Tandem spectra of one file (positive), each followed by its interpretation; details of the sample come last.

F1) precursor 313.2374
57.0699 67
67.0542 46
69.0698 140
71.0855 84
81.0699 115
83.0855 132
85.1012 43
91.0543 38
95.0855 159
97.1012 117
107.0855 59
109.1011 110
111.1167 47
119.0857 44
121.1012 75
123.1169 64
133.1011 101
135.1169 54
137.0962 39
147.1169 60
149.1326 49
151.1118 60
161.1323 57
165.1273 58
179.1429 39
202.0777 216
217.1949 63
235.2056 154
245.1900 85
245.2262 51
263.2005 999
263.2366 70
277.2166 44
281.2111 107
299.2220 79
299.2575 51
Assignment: Tentatively the lipid FA 17:2;O2 methyl ester (C18H32O4, [M+H]+). tR 612 s.
Peak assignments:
m/z 57.0699 C4H9+
m/z 67.0542 C5H7+
m/z 69.0698 C5H9+
m/z 71.0855 C5H11+
m/z 81.0699 C6H9+
m/z 83.0855 C6H11+
m/z 85.1012 C6H13+
m/z 95.0855 C7H11+
m/z 97.1012 C7H13+
m/z 107.0855 C8H11+
m/z 109.1011 C8H13+
m/z 111.1167 C8H15+
m/z 119.0857 C9H11+
m/z 121.1012 C9H13+
m/z 123.1169 C9H15+
m/z 133.1011 C10H13+
m/z 135.1169 C10H15+
m/z 147.1169 C11H15+
m/z 149.1326 C11H17+
m/z 151.1118 C10H15O+
m/z 161.1323 C12H17+
m/z 165.1273 C11H17O+
m/z 217.1949 C16H25+
m/z 235.2056 C16H27O+
m/z 245.1900 C17H25O+
m/z 263.2005 C17H27O2+
m/z 277.2166 C18H29O2+
m/z 281.2111 C17H29O3+
m/z 299.2220 C17H31O4+

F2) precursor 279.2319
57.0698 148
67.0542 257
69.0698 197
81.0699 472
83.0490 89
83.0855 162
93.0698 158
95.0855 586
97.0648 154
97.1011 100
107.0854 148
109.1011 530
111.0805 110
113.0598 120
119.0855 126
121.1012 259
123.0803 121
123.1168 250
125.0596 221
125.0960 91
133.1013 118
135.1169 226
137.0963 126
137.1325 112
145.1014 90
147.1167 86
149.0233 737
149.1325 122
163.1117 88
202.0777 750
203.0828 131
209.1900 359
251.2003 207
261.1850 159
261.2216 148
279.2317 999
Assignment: Composition C18H31O2+; not identified further. tR 613 s.
Peak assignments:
m/z 57.0698 C4H9+
m/z 67.0542 C5H7+
m/z 69.0698 C5H9+
m/z 81.0699 C6H9+
m/z 83.0490 C5H7O+
m/z 83.0855 C6H11+
m/z 93.0698 C7H9+
m/z 95.0855 C7H11+
m/z 97.0648 C6H9O+
m/z 97.1011 C7H13+
m/z 107.0854 C8H11+
m/z 109.1011 C8H13+
m/z 111.0805 C7H11O+
m/z 113.0598 C6H9O2+
m/z 119.0855 C9H11+
m/z 121.1012 C9H13+
m/z 123.0803 C8H11O+
m/z 123.1168 C9H15+
m/z 125.0596 C7H9O2+
m/z 125.0960 C8H13O+
m/z 133.1013 C10H13+
m/z 135.1169 C10H15+
m/z 137.0963 C9H13O+
m/z 137.1325 C10H17+
m/z 145.1014 C11H13+
m/z 147.1167 C11H15+
m/z 149.1325 C11H17+
m/z 163.1117 C11H15O+
m/z 209.1900 C14H25O+
m/z 251.2003 C16H27O2+
m/z 261.2216 C18H29O+
m/z 279.2317 precursor

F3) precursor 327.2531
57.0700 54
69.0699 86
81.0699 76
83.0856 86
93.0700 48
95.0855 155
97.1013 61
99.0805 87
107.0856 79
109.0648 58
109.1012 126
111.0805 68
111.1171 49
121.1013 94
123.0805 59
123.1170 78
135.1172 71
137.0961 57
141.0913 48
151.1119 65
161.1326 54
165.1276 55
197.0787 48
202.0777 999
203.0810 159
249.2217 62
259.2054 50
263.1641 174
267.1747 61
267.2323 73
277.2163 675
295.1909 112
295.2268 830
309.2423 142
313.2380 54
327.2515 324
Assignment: Likely formula C19H34O4 ([M+H]+, ion C19H35O4+). tR 614 s.
Peak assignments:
m/z 57.0700 C4H9+
m/z 69.0699 C5H9+
m/z 81.0699 C6H9+
m/z 83.0856 C6H11+
m/z 93.0700 C7H9+
m/z 95.0855 C7H11+
m/z 97.1013 C7H13+
m/z 99.0805 C6H11O+
m/z 107.0856 C8H11+
m/z 109.0648 C7H9O+
m/z 109.1012 C8H13+
m/z 111.0805 C7H11O+
m/z 111.1171 C8H15+
m/z 121.1013 C9H13+
m/z 123.0805 C8H11O+
m/z 123.1170 C9H15+
m/z 135.1172 C10H15+
m/z 137.0961 C9H13O+
m/z 141.0913 C8H13O2+
m/z 151.1119 C10H15O+
m/z 161.1326 C12H17+
m/z 165.1276 C11H17O+
m/z 249.2217 C17H29O+
m/z 259.2054 C18H27O+
m/z 267.2323 C17H31O2+
m/z 277.2163 C18H29O2+
m/z 295.2268 C18H31O3+
m/z 309.2423 C19H33O3+
m/z 313.2380 C18H33O4+
m/z 327.2515 precursor
Candidates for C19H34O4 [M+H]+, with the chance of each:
4-hydroxy-5-methoxy-5-methyl-3-tridecylideneoxolan-2-one, CCCCCCCCCCCCC=C1C(=O)OC(C)(OC)C1O (0.11)
none of these (0.89)

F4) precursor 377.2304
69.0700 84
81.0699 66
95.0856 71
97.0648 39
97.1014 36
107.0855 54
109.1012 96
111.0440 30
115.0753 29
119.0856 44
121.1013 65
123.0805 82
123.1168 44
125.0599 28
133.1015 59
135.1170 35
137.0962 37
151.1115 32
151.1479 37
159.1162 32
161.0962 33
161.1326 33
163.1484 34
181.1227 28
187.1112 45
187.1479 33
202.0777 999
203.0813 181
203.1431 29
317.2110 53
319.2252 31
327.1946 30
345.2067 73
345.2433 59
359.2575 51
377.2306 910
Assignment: Best ion formula, uncertain: C20H34NaO5+. This ion alone may not settle the call. tR 615 s.

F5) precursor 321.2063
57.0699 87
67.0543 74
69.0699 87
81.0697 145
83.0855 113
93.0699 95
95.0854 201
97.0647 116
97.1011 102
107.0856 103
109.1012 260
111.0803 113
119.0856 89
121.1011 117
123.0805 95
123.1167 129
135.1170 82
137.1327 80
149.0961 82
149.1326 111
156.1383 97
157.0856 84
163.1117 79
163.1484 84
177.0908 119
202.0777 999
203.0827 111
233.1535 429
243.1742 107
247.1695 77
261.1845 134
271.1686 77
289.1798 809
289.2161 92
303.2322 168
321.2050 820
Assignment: Composition C19H29O4+; not identified further. A better scan would help confirm this. tR 615 s.
Peak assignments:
m/z 57.0699 C4H9+
m/z 67.0543 C5H7+
m/z 69.0699 C5H9+
m/z 81.0697 C6H9+
m/z 83.0855 C6H11+
m/z 93.0699 C7H9+
m/z 95.0854 C7H11+
m/z 97.0647 C6H9O+
m/z 97.1011 C7H13+
m/z 107.0856 C8H11+
m/z 109.1012 C8H13+
m/z 111.0803 C7H11O+
m/z 119.0856 C9H11+
m/z 121.1011 C9H13+
m/z 123.0805 C8H11O+
m/z 123.1167 C9H15+
m/z 135.1170 C10H15+
m/z 137.1327 C10H17+
m/z 149.0961 C10H13O+
m/z 149.1326 C11H17+
m/z 157.0856 C8H13O3+
m/z 163.1117 C11H15O+
m/z 163.1484 C12H19+
m/z 177.0908 C11H13O2+
m/z 233.1535 C15H21O2+
m/z 243.1742 C17H23O+
m/z 247.1695 C16H23O2+
m/z 261.1845 C17H25O2+
m/z 271.1686 C18H23O2+
m/z 289.1798 C18H25O3+
m/z 321.2050 precursor

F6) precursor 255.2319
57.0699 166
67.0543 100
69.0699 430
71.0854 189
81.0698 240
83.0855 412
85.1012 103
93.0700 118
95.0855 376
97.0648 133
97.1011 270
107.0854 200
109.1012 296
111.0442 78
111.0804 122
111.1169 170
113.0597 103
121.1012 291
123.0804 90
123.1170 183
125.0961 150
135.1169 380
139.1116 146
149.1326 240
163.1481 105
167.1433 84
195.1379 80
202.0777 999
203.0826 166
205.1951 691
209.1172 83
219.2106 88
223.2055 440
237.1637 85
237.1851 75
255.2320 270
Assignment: Composition C16H31O2+; not identified further. tR 615 s.
Peak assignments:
m/z 57.0699 C4H9+
m/z 67.0543 C5H7+
m/z 69.0699 C5H9+
m/z 71.0854 C5H11+
m/z 81.0698 C6H9+
m/z 83.0855 C6H11+
m/z 85.1012 C6H13+
m/z 93.0700 C7H9+
m/z 95.0855 C7H11+
m/z 97.0648 C6H9O+
m/z 97.1011 C7H13+
m/z 107.0854 C8H11+
m/z 109.1012 C8H13+
m/z 111.0804 C7H11O+
m/z 111.1169 C8H15+
m/z 113.0597 C6H9O2+
m/z 121.1012 C9H13+
m/z 123.0804 C8H11O+
m/z 123.1170 C9H15+
m/z 125.0961 C8H13O+
m/z 135.1169 C10H15+
m/z 139.1116 C9H15O+
m/z 167.1433 C11H19O+
m/z 205.1951 C15H25+
m/z 219.2106 C16H27+
m/z 223.2055 C15H27O+
m/z 255.2320 precursor

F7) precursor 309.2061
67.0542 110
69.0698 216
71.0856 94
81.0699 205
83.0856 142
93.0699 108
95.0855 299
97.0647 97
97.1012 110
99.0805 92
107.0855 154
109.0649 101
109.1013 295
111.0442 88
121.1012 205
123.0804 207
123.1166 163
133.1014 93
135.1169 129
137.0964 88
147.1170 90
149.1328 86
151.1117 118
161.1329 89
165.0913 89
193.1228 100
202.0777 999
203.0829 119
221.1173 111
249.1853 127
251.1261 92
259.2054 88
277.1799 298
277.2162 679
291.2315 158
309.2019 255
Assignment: Likely formula C18H28O4 ([M+H]+, ion C18H29O4+). tR 615 s.
Peak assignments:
m/z 67.0542 C5H7+
m/z 69.0698 C5H9+
m/z 71.0856 C5H11+
m/z 81.0699 C6H9+
m/z 83.0856 C6H11+
m/z 93.0699 C7H9+
m/z 95.0855 C7H11+
m/z 97.0647 C6H9O+
m/z 97.1012 C7H13+
m/z 99.0805 C6H11O+
m/z 107.0855 C8H11+
m/z 109.0649 C7H9O+
m/z 109.1013 C8H13+
m/z 111.0442 C6H7O2+
m/z 121.1012 C9H13+
m/z 123.0804 C8H11O+
m/z 123.1166 C9H15+
m/z 133.1014 C10H13+
m/z 135.1169 C10H15+
m/z 137.0964 C9H13O+
m/z 147.1170 C11H15+
m/z 149.1328 C11H17+
m/z 151.1117 C10H15O+
m/z 161.1329 C12H17+
m/z 165.0913 C10H13O2+
m/z 193.1228 C12H17O2+
m/z 221.1173 C13H17O3+
m/z 249.1853 C16H25O2+
m/z 277.1799 C17H25O3+

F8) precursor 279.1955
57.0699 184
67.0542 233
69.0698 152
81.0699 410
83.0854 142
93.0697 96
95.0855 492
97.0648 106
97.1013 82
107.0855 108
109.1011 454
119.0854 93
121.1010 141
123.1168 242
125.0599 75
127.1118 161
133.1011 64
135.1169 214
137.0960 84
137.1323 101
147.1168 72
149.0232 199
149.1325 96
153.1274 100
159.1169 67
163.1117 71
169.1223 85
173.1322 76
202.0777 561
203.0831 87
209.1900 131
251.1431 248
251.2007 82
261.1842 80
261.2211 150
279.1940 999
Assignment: Composition C17H27O3+; not identified further. tR 616 s.
Peak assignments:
m/z 57.0699 C4H9+
m/z 67.0542 C5H7+
m/z 69.0698 C5H9+
m/z 81.0699 C6H9+
m/z 83.0854 C6H11+
m/z 93.0697 C7H9+
m/z 95.0855 C7H11+
m/z 97.0648 C6H9O+
m/z 97.1013 C7H13+
m/z 107.0855 C8H11+
m/z 109.1011 C8H13+
m/z 119.0854 C9H11+
m/z 121.1010 C9H13+
m/z 123.1168 C9H15+
m/z 125.0599 C7H9O2+
m/z 127.1118 C8H15O+
m/z 133.1011 C10H13+
m/z 135.1169 C10H15+
m/z 137.0960 C9H13O+
m/z 137.1323 C10H17+
m/z 147.1168 C11H15+
m/z 149.1325 C11H17+
m/z 153.1274 C10H17O+
m/z 159.1169 C12H15+
m/z 163.1117 C11H15O+
m/z 169.1223 C10H17O2+
m/z 173.1322 C13H17+
m/z 209.1900 C14H25O+
m/z 251.2007 C16H27O2+
m/z 261.1842 C17H25O2+
m/z 279.1940 precursor

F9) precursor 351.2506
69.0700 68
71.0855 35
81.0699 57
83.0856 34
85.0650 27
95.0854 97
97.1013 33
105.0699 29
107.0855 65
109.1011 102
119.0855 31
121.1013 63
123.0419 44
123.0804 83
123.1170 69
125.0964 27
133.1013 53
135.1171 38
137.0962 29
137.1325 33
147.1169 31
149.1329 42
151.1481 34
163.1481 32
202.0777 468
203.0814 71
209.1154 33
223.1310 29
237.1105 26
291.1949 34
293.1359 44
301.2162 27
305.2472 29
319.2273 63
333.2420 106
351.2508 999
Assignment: Composition C19H36NaO4+; not identified further. This ion alone may not settle the call. tR 617 s.

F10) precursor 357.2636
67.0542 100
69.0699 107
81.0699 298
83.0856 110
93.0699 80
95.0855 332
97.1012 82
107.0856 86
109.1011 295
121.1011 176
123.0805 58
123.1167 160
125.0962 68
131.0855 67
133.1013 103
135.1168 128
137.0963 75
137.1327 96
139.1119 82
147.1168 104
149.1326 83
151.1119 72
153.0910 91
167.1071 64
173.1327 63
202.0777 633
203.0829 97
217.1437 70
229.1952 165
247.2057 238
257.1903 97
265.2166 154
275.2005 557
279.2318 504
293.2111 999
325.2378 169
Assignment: Likely formula C20H36O5 ([M+H]+, ion C20H37O5+). tR 618 s.
Peak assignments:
m/z 67.0542 C5H7+
m/z 69.0699 C5H9+
m/z 81.0699 C6H9+
m/z 83.0856 C6H11+
m/z 93.0699 C7H9+
m/z 95.0855 C7H11+
m/z 97.1012 C7H13+
m/z 107.0856 C8H11+
m/z 109.1011 C8H13+
m/z 121.1011 C9H13+
m/z 123.0805 C8H11O+
m/z 123.1167 C9H15+
m/z 125.0962 C8H13O+
m/z 131.0855 C10H11+
m/z 133.1013 C10H13+
m/z 135.1168 C10H15+
m/z 137.0963 C9H13O+
m/z 137.1327 C10H17+
m/z 139.1119 C9H15O+
m/z 147.1168 C11H15+
m/z 149.1326 C11H17+
m/z 151.1119 C10H15O+
m/z 153.0910 C9H13O2+
m/z 167.1071 C10H15O2+
m/z 173.1327 C13H17+
m/z 217.1437 C11H21O4+
m/z 229.1952 C17H25+
m/z 247.2057 C17H27O+
m/z 257.1903 C18H25O+
m/z 265.2166 C17H29O2+
m/z 275.2005 C18H27O2+
m/z 279.2318 C18H31O2+
m/z 293.2111 C18H29O3+
m/z 325.2378 C19H33O4+

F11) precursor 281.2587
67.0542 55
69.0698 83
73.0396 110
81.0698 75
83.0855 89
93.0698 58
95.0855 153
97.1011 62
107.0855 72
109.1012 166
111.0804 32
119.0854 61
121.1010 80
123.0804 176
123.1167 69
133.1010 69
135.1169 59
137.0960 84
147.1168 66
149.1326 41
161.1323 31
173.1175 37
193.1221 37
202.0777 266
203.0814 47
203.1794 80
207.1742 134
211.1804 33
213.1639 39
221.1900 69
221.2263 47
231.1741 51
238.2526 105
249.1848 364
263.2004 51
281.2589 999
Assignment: Likely formula C17H32N2O ([M+H]+, ion C17H33N2O+). A better scan would help confirm this. tR 618 s.
Peak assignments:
m/z 67.0542 C5H7+
m/z 69.0698 C5H9+
m/z 73.0396 C2H5N2O+
m/z 81.0698 C6H9+
m/z 83.0855 C6H11+
m/z 93.0698 C7H9+
m/z 95.0855 C7H11+
m/z 97.1011 C7H13+
m/z 107.0855 C8H11+
m/z 109.1012 C8H13+
m/z 111.0804 C7H11O+
m/z 119.0854 C9H11+
m/z 121.1010 C9H13+
m/z 123.0804 C8H11O+
m/z 123.1167 C9H15+
m/z 133.1010 C10H13+
m/z 135.1169 C10H15+
m/z 137.0960 C9H13O+
m/z 147.1168 C11H15+
m/z 149.1326 C11H17+
m/z 203.1794 C15H23+
m/z 207.1742 C14H23O+
m/z 211.1804 C12H23N2O+
m/z 221.1900 C15H25O+
m/z 221.2263 C16H29+
m/z 238.2526 C16H32N+
m/z 281.2589 precursor

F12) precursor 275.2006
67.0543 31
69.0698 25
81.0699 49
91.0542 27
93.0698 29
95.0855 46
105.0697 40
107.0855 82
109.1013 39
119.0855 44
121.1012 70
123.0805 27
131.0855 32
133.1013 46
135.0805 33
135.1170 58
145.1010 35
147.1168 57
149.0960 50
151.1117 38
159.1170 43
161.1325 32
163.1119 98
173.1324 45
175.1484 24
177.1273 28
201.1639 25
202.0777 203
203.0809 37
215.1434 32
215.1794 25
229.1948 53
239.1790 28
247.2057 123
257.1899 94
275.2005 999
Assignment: Composition C18H27O2+; not identified further. tR 618 s.
Peak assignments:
m/z 67.0543 C5H7+
m/z 69.0698 C5H9+
m/z 81.0699 C6H9+
m/z 91.0542 C7H7+
m/z 93.0698 C7H9+
m/z 95.0855 C7H11+
m/z 105.0697 C8H9+
m/z 107.0855 C8H11+
m/z 109.1013 C8H13+
m/z 119.0855 C9H11+
m/z 121.1012 C9H13+
m/z 123.0805 C8H11O+
m/z 131.0855 C10H11+
m/z 133.1013 C10H13+
m/z 135.0805 C9H11O+
m/z 135.1170 C10H15+
m/z 145.1010 C11H13+
m/z 147.1168 C11H15+
m/z 149.0960 C10H13O+
m/z 151.1117 C10H15O+
m/z 159.1170 C12H15+
m/z 161.1325 C12H17+
m/z 163.1119 C11H15O+
m/z 173.1324 C13H17+
m/z 175.1484 C13H19+
m/z 177.1273 C12H17O+
m/z 201.1639 C15H21+
m/z 215.1434 C15H19O+
m/z 215.1794 C16H23+
m/z 229.1948 C17H25+
m/z 239.1790 C18H23+
m/z 247.2057 C17H27O+
m/z 257.1899 C18H25O+
m/z 275.2005 precursor

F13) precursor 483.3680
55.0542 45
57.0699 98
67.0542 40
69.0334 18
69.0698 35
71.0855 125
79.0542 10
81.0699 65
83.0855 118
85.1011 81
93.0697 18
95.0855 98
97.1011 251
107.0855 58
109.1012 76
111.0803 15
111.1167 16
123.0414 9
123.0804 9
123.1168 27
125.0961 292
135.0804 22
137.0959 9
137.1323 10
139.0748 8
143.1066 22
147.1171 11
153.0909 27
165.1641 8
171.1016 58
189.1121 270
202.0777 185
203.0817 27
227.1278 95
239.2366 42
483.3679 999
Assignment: Formula candidates: C28H51O6+ (score 0.89, explains 97%). If right, neutral C28H50O6, [M+H]+. Assuming C28H51O6+: assigned ions: 239.2366 C16H31O+, 227.1278 C12H19O4+, 189.1121 C9H17O4+, 171.1016 C9H15O3+, 153.0909 C9H13O2+, 143.1066 C8H15O2+, 135.0804 C9H11O+, 125.0961 C8H13O+, 123.1168 C9H15+, 111.1167 C8H15+, 111.0803 C7H11O+, 109.1012 C8H13+, 107.0855 C8H11+, 97.1011 C7H13+, 95.0855 C7H11+, 93.0697 C7H9+, 85.1011 C6H13+, 83.0855 C6H11+, 81.0699 C6H9+, 71.0855 C5H11+, 69.0698 C5H9+, 69.0334 C4H5O+, 67.0542 C5H7+, 57.0699 C4H9+, 55.0542 C4H7+. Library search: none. tR 619 s.

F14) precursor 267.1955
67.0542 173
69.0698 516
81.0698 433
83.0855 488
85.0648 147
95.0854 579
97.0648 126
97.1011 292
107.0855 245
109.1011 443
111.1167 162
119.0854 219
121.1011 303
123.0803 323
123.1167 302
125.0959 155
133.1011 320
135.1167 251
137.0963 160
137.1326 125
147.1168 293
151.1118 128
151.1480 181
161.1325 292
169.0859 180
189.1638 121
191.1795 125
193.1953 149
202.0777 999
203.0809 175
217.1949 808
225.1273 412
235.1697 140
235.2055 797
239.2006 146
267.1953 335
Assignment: Likely formula C16H26O3 ([M+H]+, ion C16H27O3+). A better scan would help confirm this. tR 619 s.
Peak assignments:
m/z 67.0542 C5H7+
m/z 69.0698 C5H9+
m/z 81.0698 C6H9+
m/z 83.0855 C6H11+
m/z 85.0648 C5H9O+
m/z 95.0854 C7H11+
m/z 97.0648 C6H9O+
m/z 97.1011 C7H13+
m/z 107.0855 C8H11+
m/z 109.1011 C8H13+
m/z 111.1167 C8H15+
m/z 119.0854 C9H11+
m/z 121.1011 C9H13+
m/z 123.0803 C8H11O+
m/z 123.1167 C9H15+
m/z 125.0959 C8H13O+
m/z 133.1011 C10H13+
m/z 135.1167 C10H15+
m/z 137.0963 C9H13O+
m/z 137.1326 C10H17+
m/z 147.1168 C11H15+
m/z 151.1118 C10H15O+
m/z 151.1480 C11H19+
m/z 161.1325 C12H17+
m/z 169.0859 C9H13O3+
m/z 189.1638 C14H21+
m/z 191.1795 C14H23+
m/z 193.1953 C14H25+
m/z 235.1697 C15H23O2+
m/z 239.2006 C15H27O2+
m/z 267.1953 precursor

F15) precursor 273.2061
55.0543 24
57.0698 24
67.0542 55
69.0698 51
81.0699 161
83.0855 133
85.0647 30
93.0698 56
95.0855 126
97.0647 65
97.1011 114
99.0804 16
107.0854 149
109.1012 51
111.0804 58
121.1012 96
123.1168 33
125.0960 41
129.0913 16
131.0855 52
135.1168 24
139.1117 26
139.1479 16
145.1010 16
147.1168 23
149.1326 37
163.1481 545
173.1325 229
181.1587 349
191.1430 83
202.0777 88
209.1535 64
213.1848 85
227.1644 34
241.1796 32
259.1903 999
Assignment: Likely formula C15H28O4 ([M+H]+, ion C15H29O4+). Likely class: Fatty Acyls. tR 619 s.
Peak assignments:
m/z 67.0542 C5H7+
m/z 69.0698 C5H9+
m/z 81.0699 C6H9+
m/z 83.0855 C6H11+
m/z 93.0698 C7H9+
m/z 95.0855 C7H11+
m/z 97.0647 C6H9O+
m/z 97.1011 C7H13+
m/z 107.0854 C8H11+
m/z 109.1012 C8H13+
m/z 111.0804 C7H11O+
m/z 121.1012 C9H13+
m/z 125.0960 C8H13O+
m/z 131.0855 C10H11+
m/z 163.1481 C12H19+
m/z 173.1325 C13H17+
m/z 181.1587 C12H21O+
m/z 191.1430 C13H19O+
m/z 209.1535 C13H21O2+
m/z 213.1848 C13H25O2+
m/z 259.1903 C14H27O4+
Candidates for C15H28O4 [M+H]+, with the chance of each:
Dimethyl brassylate, COC(=O)CCCCCCCCCCCC(=O)OC (0.15)
none of these (0.85)

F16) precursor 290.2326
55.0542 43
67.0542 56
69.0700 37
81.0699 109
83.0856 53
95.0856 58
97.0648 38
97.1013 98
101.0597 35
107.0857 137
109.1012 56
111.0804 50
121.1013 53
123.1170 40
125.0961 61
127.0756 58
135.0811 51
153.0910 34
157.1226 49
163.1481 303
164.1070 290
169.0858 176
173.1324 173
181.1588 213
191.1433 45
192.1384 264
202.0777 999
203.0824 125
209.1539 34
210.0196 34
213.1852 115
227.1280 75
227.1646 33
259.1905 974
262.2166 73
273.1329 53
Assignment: Composition C15H32NO4+; not identified further. tR 621 s.
Peak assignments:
m/z 55.0542 C4H7+
m/z 67.0542 C5H7+
m/z 81.0699 C6H9+
m/z 83.0856 C6H11+
m/z 95.0856 C7H11+
m/z 97.1013 C7H13+
m/z 107.0857 C8H11+
m/z 109.1012 C8H13+
m/z 111.0804 C7H11O+
m/z 121.1013 C9H13+
m/z 123.1170 C9H15+
m/z 125.0961 C8H13O+
m/z 127.0756 C7H11O2+
m/z 135.0811 C9H11O+
m/z 157.1226 C9H17O2+
m/z 163.1481 C12H19+
m/z 173.1324 C13H17+
m/z 181.1588 C12H21O+
m/z 191.1433 C13H19O+
m/z 192.1384 C12H18NO+
m/z 213.1852 C13H25O2+
m/z 259.1905 C14H27O4+

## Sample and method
Listed for the study as a whole: Synechococcus, environmental samples
MS platform: Orbitrap Exploris 480
Preparation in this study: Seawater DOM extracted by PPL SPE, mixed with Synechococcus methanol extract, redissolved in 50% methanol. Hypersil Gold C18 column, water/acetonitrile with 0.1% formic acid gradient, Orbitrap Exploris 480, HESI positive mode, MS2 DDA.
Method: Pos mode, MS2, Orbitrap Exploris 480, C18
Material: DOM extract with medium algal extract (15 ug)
Dataset: DOM Interlab Ring Trial LCMS - Lab 26
